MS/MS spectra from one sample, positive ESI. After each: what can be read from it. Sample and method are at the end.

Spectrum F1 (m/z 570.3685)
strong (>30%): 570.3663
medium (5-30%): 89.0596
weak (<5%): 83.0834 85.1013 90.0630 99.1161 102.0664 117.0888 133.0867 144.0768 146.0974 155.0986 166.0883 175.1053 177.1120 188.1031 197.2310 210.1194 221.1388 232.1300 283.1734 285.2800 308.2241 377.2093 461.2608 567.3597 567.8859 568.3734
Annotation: Small ions: 146.0974 C10H12N+, 133.0867 C6H13O3+, 99.1161 C7H15+, 89.0596 C4H9O2+, 85.1013 C6H13+. Possible markers: 133.0867 (polyethylene glycol unit), 89.0596 (polyethylene glycol unit). Eluted at 371 s.

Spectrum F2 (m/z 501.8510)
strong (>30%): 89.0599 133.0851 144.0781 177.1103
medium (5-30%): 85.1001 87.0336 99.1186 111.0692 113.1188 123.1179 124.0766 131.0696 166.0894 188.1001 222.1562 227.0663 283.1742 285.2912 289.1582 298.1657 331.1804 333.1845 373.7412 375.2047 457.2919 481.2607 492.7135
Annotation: Small ions: 124.0766 C7H10NO+, 89.0599 C4H9O2+, 85.1001 C6H13+. Possible markers: 89.0599 (polyethylene glycol unit). Eluted at 375 s.

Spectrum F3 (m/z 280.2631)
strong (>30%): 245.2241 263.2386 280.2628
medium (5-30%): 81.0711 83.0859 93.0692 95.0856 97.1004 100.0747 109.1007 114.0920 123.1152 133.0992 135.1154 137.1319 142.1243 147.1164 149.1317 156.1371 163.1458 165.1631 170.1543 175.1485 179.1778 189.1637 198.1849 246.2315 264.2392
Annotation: The ion is C18H34NO+. A better scan would help confirm this. Eluted at 348 s.

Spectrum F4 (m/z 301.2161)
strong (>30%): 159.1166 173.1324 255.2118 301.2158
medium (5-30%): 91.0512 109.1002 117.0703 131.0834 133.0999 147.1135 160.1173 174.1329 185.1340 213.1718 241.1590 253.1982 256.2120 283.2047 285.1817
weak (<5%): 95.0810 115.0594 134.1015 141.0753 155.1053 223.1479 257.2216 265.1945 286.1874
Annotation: Likely dehydroabietic acid, CC(C)c1ccc2c(c1)CCC1C(C)(C(=O)O)CCCC21C or a close isomer (C20H28O2, [M+H]+). Class: Prenol lipids. Eluted at 324 s.
Peaks:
109.1002 C8H13+
117.0703 C9H9+
133.0999 C10H13+
159.1166 C12H15+
173.1324 C13H17+
223.1479 C17H19+
241.1590 C17H21O+
255.2118 C19H27+
265.1945 C20H25+
283.2047 C20H27O+
301.2158 C20H29O2+ (precursor)
Chance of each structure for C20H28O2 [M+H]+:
33% dehydroabietic acid, CC(C)c1ccc2c(c1)CCC1C(C)(C(=O)O)CCCC21C
67% not listed

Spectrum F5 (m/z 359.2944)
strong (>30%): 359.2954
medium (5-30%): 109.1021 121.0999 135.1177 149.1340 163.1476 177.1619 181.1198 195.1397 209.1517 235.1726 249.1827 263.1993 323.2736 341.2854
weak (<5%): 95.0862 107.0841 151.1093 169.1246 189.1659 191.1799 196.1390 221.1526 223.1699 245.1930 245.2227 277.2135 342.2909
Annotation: Tentatively Lithocholic acid, CC(CCC(=O)O)C1CCC2C3CCC4CC(O)CCC4(C)C3CCC12C (C24H40O3, [M+H-H2O]+). Eluted at 312 s.

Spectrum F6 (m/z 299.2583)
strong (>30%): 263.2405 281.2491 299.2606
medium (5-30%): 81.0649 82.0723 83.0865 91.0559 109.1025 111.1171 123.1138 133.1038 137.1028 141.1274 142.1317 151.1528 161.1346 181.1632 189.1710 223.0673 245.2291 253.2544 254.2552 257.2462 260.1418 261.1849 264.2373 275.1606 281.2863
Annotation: Mass differences fit C2H2O to 257.2462. Small ions: 111.1171 C8H15+, 83.0865 C6H11+. Eluted at 338 s.

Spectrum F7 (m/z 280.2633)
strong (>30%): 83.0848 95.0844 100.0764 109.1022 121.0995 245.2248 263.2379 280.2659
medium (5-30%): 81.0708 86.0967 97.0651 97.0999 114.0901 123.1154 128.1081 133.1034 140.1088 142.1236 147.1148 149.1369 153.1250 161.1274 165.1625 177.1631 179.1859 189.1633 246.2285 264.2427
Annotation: Mass differences fit H2O + NH3 to 245.2248. Formula candidates: C18H34NO+ (score 0.78, explains 51%). The first would be C18H33NO as [M+H]+. Under C18H34NO+: fragments: 263.2379 C18H31O+, 245.2248 C18H29+, 177.1631 C13H21+, 165.1625 C12H21+, 142.1236 C8H16NO+, 114.0901 C6H12NO+, 100.0764 C5H10NO+, 97.0651 C6H9O+, 95.0844 C7H11+, 86.0967 C5H12N+, 83.0848 C6H11+, 81.0708 C6H9+. Eluted at 347 s.

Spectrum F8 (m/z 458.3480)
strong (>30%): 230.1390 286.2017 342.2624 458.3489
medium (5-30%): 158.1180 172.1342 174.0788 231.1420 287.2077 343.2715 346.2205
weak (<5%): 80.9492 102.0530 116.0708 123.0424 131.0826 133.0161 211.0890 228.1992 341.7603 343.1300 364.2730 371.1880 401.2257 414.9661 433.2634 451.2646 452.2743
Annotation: Formula candidates: C25H48NO6+ (score 0.60, explains 65%). Under C25H48NO6+: main product ions: 346.2205 C17H32NO6+, 342.2624 C19H36NO4+, 286.2017 C15H28NO4+, 230.1390 C11H20NO4+, 172.1342 C9H18NO2+, 158.1180 C8H16NO2+, 116.0708 C5H10NO2+. Eluted at 311 s.

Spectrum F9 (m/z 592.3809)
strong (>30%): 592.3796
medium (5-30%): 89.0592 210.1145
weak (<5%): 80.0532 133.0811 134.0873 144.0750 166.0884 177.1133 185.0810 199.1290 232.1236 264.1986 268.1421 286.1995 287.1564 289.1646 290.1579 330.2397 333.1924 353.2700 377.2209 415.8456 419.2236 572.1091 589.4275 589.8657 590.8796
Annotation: Small ions: 89.0592 C4H9O2+. Possible markers: 89.0592 (polyethylene glycol unit). Eluted at 371 s.

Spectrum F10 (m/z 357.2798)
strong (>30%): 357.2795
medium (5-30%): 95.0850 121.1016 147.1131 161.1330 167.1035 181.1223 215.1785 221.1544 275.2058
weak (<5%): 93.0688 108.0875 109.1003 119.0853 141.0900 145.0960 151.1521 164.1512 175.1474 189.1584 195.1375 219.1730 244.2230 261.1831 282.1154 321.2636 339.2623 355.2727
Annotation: The ion is C24H37O2+. Eluted at 343 s.

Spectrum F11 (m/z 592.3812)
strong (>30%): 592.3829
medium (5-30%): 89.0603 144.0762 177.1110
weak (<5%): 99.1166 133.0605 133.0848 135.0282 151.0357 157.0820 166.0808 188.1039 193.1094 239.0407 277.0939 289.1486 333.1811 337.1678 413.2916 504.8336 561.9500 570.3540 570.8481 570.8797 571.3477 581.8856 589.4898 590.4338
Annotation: Small ions: 144.0762 C5H10N3O2+, 99.1166 C7H15+, 89.0603 C4H9O2+. Possible markers: 89.0603 (polyethylene glycol unit). Eluted at 371 s.

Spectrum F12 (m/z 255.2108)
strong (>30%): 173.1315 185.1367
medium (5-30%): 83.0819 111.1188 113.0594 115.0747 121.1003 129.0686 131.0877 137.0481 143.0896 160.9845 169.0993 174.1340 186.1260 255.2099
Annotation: The ion is C19H27+. A better scan would help confirm this. Eluted at 326 s.
Peaks:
121.1003 C9H13+
173.1315 C13H17+
255.2099 C19H27+ (precursor)
Chance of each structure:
28% 18-Norabieta-8,11,13-trien-4-ol, CC(C)c1ccc2c(c1)CCC1C(C)(O)CCCC21C as [M+H-H2O]+
5% CC1=CCCC2(C)c3ccc(C(C)C)cc3CCC12 as [M+H]+ (in silico)
3% CC1=CCC2(C)c3ccc(C(C)C)cc3CCC2C1 as [M+H]+
64% not listed

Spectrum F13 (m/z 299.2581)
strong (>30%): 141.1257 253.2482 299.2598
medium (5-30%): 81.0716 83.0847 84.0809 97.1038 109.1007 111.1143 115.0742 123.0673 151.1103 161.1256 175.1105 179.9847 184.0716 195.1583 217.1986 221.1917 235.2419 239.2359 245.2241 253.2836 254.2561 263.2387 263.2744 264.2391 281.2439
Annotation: Mass differences fit C2H4O2 to 239.2359, CH2O2 + H2O to 235.2419. Small ions: 109.1007 C8H13+, 84.0809 C5H10N+, 83.0847 C6H11+. Eluted at 340 s.

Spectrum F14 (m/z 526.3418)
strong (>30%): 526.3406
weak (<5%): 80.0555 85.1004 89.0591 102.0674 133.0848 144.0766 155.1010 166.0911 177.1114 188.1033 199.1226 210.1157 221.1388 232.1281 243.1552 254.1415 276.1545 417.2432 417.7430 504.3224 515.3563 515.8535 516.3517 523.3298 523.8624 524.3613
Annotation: Small ions: 89.0591 C4H9O2+, 85.1004 C6H13+. Possible markers: 89.0591 (polyethylene glycol unit). Eluted at 374 s.

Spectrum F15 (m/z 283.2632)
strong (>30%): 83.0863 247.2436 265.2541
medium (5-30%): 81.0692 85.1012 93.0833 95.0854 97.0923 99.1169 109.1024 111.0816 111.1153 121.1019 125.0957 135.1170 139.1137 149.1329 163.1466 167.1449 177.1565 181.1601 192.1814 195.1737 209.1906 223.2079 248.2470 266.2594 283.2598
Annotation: The ion is C18H35O2+. A better scan would help confirm this. Eluted at 327 s.
